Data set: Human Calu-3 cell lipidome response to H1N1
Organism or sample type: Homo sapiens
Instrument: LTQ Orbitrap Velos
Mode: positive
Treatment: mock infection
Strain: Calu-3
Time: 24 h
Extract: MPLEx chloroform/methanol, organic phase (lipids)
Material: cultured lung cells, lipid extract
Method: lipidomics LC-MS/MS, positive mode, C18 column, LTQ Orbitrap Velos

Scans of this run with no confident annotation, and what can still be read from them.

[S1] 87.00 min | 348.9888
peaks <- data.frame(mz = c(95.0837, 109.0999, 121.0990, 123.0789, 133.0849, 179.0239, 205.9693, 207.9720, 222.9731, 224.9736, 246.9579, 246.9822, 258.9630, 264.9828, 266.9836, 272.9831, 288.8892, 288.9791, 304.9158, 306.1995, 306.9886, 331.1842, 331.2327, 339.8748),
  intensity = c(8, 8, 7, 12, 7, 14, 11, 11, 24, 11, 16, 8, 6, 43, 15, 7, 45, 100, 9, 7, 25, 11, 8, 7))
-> Reads as inorganic or metal-containing ion. Confidence 0.80.

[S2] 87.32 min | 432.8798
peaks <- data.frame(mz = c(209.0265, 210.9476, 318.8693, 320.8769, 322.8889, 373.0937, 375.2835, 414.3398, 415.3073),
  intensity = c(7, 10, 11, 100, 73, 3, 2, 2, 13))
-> Reads as inorganic or metal-containing ion. This scan alone may not settle the call. Confidence 0.76.

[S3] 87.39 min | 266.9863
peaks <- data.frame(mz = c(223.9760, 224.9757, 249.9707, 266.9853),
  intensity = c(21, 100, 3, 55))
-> Reads as inorganic or metal-containing ion. Confidence 0.80.

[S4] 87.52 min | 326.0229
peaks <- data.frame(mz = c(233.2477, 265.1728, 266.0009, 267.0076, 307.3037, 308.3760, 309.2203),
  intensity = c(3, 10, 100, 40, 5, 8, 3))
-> Reads as inorganic or metal-containing ion. This scan alone may not settle the call. Confidence 0.78.

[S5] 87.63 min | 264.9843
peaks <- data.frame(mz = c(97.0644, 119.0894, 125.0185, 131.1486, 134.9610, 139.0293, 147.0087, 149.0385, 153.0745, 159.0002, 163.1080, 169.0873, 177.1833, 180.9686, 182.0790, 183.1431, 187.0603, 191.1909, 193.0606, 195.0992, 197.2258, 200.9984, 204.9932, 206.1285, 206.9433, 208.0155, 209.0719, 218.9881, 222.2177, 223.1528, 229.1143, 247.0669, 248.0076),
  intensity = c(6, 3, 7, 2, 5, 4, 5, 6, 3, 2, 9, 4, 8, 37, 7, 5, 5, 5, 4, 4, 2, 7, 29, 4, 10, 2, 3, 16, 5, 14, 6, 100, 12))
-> Reads as inorganic or metal-containing ion. This scan alone may not settle the call. Confidence 0.78.

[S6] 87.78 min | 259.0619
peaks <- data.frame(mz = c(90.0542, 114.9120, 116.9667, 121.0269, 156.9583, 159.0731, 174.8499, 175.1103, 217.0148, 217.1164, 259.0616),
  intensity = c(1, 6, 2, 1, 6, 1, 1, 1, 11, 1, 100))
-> Mass differences fit C3H6 to 217.0148.

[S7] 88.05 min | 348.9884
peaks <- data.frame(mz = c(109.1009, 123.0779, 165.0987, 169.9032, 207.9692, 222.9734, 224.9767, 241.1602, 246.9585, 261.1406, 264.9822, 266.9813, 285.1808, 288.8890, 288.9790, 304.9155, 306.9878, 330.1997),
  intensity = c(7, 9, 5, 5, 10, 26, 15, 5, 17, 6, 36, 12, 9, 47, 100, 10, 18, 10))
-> Reads as inorganic or metal-containing ion. Confidence 0.80.

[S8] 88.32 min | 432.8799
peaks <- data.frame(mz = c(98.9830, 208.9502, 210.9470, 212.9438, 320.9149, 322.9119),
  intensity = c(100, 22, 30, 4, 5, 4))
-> Reads as inorganic or metal-containing ion. Confidence 0.80.

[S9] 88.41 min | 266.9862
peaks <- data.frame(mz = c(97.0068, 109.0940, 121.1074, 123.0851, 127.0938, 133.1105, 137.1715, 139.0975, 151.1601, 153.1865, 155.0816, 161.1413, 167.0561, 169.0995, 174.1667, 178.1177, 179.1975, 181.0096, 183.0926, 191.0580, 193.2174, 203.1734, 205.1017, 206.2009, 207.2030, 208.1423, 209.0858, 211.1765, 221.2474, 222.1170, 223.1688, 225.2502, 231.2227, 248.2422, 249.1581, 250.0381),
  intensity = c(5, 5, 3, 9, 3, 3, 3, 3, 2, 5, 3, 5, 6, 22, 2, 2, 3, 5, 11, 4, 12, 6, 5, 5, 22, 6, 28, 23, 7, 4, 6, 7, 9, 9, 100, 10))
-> Reads as inorganic or metal-containing ion. This scan alone may not settle the call. Confidence 0.78.

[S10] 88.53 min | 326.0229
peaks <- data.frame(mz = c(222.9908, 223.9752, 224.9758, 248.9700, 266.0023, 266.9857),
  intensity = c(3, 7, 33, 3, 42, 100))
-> Reads as inorganic or metal-containing ion. Confidence 0.80.

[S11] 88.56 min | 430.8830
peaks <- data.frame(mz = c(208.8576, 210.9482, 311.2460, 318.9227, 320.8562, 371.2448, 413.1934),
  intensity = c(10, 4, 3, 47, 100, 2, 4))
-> Reads as inorganic or metal-containing ion. This scan alone may not settle the call. Confidence 0.78.

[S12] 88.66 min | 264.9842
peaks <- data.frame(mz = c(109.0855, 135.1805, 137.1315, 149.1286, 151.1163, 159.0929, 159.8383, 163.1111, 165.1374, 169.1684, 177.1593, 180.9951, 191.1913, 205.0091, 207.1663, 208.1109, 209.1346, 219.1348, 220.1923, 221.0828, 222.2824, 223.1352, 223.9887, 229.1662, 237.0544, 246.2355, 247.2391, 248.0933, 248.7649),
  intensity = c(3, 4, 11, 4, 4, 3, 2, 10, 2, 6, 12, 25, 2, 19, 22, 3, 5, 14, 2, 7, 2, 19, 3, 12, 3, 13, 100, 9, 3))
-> Reads as inorganic or metal-containing ion. This scan alone may not settle the call. Confidence 0.78.

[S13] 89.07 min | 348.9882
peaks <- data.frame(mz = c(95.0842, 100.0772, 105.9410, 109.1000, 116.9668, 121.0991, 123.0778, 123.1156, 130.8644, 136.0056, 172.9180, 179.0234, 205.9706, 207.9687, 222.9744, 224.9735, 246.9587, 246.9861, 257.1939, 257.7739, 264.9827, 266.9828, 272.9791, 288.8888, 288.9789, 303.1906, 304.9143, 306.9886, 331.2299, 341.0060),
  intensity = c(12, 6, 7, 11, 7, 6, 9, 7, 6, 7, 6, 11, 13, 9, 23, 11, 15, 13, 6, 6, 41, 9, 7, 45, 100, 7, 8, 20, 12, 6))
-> Reads as inorganic or metal-containing ion. Confidence 0.80.

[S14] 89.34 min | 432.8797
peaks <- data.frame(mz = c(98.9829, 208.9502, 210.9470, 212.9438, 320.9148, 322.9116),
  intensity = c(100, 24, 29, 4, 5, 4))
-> Reads as inorganic or metal-containing ion. Confidence 0.80.

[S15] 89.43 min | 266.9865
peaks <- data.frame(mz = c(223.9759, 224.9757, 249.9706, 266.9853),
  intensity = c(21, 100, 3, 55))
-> Reads as inorganic or metal-containing ion. Confidence 0.80.

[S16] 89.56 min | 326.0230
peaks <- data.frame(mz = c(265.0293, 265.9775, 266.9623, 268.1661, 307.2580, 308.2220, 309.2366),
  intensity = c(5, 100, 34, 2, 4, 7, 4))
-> Reads as inorganic or metal-containing ion. This scan alone may not settle the call. Confidence 0.78.

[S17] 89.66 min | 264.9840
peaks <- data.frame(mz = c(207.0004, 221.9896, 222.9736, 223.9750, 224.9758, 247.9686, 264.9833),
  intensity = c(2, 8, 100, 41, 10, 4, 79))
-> Reads as inorganic or metal-containing ion. Confidence 0.80.

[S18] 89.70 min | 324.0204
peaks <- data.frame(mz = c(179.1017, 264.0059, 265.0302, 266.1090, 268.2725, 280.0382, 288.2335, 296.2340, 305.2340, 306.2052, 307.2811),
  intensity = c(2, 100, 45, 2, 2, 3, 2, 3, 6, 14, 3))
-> Reads as inorganic or metal-containing ion. This scan alone may not settle the call. Confidence 0.70.
